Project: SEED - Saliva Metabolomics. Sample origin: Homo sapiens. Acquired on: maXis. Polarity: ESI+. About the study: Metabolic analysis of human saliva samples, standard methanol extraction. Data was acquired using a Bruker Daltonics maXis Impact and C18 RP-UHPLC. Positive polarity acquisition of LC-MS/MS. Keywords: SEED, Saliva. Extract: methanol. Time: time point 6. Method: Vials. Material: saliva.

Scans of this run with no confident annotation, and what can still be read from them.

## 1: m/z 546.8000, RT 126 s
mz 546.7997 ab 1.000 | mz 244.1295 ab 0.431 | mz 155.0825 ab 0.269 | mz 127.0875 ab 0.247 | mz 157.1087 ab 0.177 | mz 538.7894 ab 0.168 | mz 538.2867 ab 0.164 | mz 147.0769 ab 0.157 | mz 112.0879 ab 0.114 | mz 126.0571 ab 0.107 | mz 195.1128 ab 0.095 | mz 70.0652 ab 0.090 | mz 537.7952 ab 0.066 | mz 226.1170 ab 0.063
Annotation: Low-mass fragments fit 127.0875 C6H11N2O+, 70.0652 C4H8N+. No confident formula. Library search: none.

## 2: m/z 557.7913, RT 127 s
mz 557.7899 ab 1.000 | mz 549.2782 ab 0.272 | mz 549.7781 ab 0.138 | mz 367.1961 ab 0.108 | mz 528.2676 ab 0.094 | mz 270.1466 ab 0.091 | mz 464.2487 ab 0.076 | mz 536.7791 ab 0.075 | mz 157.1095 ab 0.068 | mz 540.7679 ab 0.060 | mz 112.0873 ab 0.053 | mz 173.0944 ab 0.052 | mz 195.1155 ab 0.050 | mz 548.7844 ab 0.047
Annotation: No confident formula. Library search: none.

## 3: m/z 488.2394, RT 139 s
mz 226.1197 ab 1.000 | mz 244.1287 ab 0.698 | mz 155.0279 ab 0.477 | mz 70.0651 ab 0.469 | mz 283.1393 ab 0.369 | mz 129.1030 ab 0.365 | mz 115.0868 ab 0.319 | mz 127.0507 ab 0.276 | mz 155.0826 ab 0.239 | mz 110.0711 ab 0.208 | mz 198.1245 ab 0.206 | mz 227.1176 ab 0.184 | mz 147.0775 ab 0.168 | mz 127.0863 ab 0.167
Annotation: Low-mass fragments fit 115.0868 C5H11N2O+, 110.0711 C5H8N3+, 70.0651 C4H8N+. No confident formula. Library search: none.
